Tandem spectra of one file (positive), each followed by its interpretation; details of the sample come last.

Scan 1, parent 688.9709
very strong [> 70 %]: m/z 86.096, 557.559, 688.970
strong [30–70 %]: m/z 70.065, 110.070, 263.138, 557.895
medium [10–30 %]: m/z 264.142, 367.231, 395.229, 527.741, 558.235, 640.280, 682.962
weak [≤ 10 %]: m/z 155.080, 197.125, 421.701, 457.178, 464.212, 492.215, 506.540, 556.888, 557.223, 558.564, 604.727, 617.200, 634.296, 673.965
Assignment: Small ions: 86.096 C5H12N+, 70.065 C4H8N+.

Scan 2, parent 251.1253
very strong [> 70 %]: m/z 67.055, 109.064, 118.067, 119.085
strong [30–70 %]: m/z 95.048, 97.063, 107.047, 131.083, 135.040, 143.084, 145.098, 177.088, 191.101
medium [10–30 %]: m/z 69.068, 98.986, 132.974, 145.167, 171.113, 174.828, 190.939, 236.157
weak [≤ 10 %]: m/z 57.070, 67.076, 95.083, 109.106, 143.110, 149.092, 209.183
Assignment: Ion formula probably C12H20NaO4+.
Fragment ions: 57.070 C4H9+; 67.055 C5H7+; 95.048 C6H7O+; 97.063 C4H10NaO+; 107.047 C5H8NaO+; 109.064 C7H9O+; 119.085 C9H11+; 143.084 C11H11+; 177.088 C9H14NaO2+

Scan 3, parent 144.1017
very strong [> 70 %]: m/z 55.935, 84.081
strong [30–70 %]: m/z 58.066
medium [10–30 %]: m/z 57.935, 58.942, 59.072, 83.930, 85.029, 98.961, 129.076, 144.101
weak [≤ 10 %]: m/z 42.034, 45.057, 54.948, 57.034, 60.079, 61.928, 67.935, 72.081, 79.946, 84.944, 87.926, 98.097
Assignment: The ion is C7H14NO2+.

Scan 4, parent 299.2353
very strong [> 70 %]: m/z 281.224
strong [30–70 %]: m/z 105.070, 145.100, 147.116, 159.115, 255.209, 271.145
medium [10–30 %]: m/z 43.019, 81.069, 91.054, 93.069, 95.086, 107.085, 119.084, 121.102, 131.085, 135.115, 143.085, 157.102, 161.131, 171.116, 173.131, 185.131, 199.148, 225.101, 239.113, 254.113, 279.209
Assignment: Tentatively pregnenolone, CC(=O)C1CCC2C3CC=C4CC(O)CCC4(C)C3CCC12C (C21H32O2, [M+H-H2O]+). Class: Steroids and steroid derivatives.
Fragment ions: 81.069 C6H9+; 91.054 C7H7+; 93.069 C7H9+; 95.086 C7H11+; 105.070 C8H9+; 107.085 C8H11+; 119.084 C9H11+; 121.102 C9H13+; 131.085 C10H11+; 143.085 C11H11+; 145.100 C11H13+; 147.116 C11H15+; 157.102 C12H13+; 161.131 C12H17+; 171.116 C13H15+; 185.131 C14H17+; 199.148 C15H19+; 255.209 C19H27+; 281.224 C21H29+
Candidates, with the chance of each: pregnenolone, CC(=O)C1CCC2C3CC=C4CC(O)CCC4(C)C3CCC12C as [M+H-H2O]+, p=68%; C#CC1CCC2C3CC=C4CC(O)CCC4(C)C3CCC12C as [M+H]+, p=10%; CC(=O)C1CCC2C3CC=C4C=CCCC4(C)C3CCC12C as [M+H]+, p=4%; something else, p=18%

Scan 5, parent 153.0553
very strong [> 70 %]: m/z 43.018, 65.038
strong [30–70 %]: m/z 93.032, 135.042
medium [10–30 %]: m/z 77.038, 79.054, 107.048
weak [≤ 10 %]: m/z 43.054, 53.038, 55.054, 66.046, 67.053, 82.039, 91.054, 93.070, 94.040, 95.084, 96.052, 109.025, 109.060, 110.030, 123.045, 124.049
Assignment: Small ions: 91.054 C7H7+, 79.054 C6H7+, 77.038 C6H5+, 55.054 C4H7+, 43.054 C3H7+, 43.018 C2H3O+.

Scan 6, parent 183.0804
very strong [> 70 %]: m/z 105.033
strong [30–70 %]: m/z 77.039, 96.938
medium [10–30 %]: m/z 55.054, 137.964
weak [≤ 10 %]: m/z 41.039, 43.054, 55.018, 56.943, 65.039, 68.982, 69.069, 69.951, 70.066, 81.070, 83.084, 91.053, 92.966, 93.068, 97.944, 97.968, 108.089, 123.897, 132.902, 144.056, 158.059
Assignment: Tentatively Benzophenone, O=C(c1ccccc1)c1ccccc1 (C13H10O, [M+H]+). Class: Benzene and substituted derivatives.
Fragment ions: 41.039 C3H5+; 65.039 C5H5+; 77.039 C6H5+; 91.053 C7H7+; 105.033 C7H5O+
Candidates for C13H10O [M+H]+, with the chance of each: Benzophenone, O=C(c1ccccc1)c1ccccc1, p=56%; Atractylodin, CC=CC#CC#CC=Cc1ccco1, p=3%; Carlina oxide, C(#Cc1ccco1)Cc1ccccc1, p=3%; something else, p=38%

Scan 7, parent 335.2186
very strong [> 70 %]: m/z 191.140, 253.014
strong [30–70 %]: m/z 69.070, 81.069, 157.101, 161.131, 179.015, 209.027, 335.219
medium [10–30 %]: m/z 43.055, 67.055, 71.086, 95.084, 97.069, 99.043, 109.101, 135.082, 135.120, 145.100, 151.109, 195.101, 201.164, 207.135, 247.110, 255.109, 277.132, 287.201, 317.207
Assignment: Neutral losses: H2O to 317.207. Small ions: 109.101 C8H13+, 71.086 C5H11+, 69.070 C5H9+, 67.055 C5H7+, 43.055 C3H7+.

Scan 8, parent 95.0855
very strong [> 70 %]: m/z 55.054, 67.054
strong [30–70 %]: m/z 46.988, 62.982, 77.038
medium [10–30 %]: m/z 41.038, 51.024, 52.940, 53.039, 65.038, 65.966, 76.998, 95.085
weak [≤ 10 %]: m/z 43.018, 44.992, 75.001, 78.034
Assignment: Ion formula probably C7H11+. May be an in-source fragment.
Fragment ions: 41.038 C3H5+; 51.024 C4H3+; 53.039 C4H5+; 55.054 C4H7+; 65.038 C5H5+; 67.054 C5H7+; 95.085 precursor

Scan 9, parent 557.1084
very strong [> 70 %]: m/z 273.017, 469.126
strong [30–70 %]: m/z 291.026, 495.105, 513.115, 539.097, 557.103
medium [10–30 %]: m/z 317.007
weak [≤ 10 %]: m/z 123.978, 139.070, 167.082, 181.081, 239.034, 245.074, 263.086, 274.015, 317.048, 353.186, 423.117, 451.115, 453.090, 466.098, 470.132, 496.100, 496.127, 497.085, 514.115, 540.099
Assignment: Formula candidates: C18H25N2O18+, score 0.33. Neutral losses: H2O to 539.097.

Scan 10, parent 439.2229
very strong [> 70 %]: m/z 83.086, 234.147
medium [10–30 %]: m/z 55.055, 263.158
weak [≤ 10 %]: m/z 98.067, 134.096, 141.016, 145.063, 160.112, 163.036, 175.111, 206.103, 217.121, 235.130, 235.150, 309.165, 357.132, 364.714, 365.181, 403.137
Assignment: Likely quinapril, CCOC(=O)C(CCc1ccccc1)NC(C)C(=O)N1Cc2ccccc2CC1C(=O)O or a close isomer (C25H30N2O5, [M+H]+).
Fragment ions: 55.055 C4H7+; 83.086 C6H11+; 134.096 C9H12N+; 145.063 C10H9O+; 160.112 C11H14N+; 163.036 C4H7N2O5+; 175.111 C12H15O+; 217.121 C14H17O2+; 234.147 C14H20NO2+; 235.130 C9H19N2O5+; 263.158 C11H23N2O5+
Candidates for C25H30N2O5 [M+H]+, with the chance of each: quinapril, CCOC(=O)C(CCc1ccccc1)NC(C)C(=O)N1Cc2ccccc2CC1C(=O)O, p=78%; CCOC(=O)C(CCc1ccccc1)NC(C)C(=O)N1c2ccccc2CCC1C(=O)O, p=3%; something else, p=19%

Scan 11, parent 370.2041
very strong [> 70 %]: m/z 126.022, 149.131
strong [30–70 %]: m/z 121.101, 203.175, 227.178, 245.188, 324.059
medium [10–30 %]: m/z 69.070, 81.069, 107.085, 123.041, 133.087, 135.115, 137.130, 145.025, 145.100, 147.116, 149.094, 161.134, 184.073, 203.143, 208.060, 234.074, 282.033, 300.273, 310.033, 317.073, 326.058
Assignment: Ion formula probably C19H32NO4S+.
Fragment ions: 69.070 C5H9+; 81.069 C6H9+; 107.085 C8H11+; 121.101 C9H13+; 126.022 C2H8NO3S+; 135.115 C10H15+; 145.100 C11H13+; 147.116 C11H15+; 149.131 C11H17+; 203.143 C14H19O+; 208.060 C10H10NO4+; 227.178 C17H23+; 245.188 C17H25O+

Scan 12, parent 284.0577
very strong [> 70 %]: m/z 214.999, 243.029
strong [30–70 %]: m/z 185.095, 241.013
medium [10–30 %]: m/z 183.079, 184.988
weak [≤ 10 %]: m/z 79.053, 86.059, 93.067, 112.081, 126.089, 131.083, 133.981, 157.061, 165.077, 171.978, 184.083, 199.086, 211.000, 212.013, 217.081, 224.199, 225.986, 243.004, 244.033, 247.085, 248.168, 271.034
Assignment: Reads as calcium adduct ion (CaC11H16O6+).

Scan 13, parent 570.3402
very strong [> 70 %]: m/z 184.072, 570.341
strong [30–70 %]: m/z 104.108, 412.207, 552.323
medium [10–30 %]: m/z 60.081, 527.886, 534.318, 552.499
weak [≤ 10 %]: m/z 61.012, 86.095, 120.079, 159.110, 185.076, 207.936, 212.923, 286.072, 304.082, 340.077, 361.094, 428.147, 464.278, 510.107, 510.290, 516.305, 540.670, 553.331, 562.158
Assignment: Neutral losses: 2 H2O to 534.318. Small ions: 104.108 C5H14NO+, 60.081 C3H10N+.

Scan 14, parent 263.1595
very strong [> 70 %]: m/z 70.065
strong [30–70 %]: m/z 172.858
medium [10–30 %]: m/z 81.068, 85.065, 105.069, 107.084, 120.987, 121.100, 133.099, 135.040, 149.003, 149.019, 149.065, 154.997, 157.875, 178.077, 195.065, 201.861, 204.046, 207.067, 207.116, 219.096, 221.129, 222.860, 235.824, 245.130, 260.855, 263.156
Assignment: Small ions: 70.065 C4H8N+.

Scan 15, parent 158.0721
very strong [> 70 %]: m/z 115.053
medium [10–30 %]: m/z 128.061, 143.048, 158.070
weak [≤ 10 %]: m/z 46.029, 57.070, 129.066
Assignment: Formula candidates: C9H8N3+, score 0.16. Neutral losses: CH2O to 128.061. Small ions: 57.070 C4H9+.

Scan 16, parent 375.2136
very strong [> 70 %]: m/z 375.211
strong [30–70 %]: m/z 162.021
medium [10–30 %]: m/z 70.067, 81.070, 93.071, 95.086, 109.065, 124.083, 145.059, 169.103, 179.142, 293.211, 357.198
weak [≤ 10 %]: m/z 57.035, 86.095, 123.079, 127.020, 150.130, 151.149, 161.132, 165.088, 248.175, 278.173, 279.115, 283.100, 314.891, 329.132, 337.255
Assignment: Small ions: 161.132 C12H17+, 95.086 C7H11+, 86.095 C5H12N+, 81.070 C6H9+.

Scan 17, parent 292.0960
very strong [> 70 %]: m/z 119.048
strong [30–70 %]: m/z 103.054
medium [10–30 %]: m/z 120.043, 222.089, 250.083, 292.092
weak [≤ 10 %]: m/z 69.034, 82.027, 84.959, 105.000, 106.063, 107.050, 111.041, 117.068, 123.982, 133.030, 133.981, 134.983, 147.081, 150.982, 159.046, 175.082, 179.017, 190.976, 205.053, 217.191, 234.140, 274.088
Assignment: C18H14NO3+; most likely C18H13NO3 as [M+H]+. No structure assigned.
Fragment ions: 69.034 C4H5O+; 103.054 C8H7+; 119.048 C8H7O+; 120.043 C7H6NO+; 222.089 C15H12NO+; 274.088 C18H12NO2+

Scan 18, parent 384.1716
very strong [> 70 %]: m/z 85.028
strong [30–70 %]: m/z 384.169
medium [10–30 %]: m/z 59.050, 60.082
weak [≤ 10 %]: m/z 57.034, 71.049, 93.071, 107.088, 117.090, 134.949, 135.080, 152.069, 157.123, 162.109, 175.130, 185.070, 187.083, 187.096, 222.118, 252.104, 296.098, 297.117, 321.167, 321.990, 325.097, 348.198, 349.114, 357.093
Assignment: Small ions: 85.028 C4H5O2+, 60.082 C3H10N+, 59.050 C3H7O+.

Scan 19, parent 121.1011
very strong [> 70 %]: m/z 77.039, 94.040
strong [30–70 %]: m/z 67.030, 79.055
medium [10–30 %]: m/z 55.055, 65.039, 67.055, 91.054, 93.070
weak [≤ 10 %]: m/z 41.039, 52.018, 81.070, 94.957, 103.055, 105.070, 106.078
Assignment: The ion is C9H13+.
Fragment ions: 41.039 C3H5+; 55.055 C4H7+; 65.039 C5H5+; 67.055 C5H7+; 77.039 C6H5+; 79.055 C6H7+; 91.054 C7H7+; 93.070 C7H9+

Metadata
Organism or sample type: Homo sapiens
Mass spectrometer: 6545 Q-TOF LC/MS
Dataset: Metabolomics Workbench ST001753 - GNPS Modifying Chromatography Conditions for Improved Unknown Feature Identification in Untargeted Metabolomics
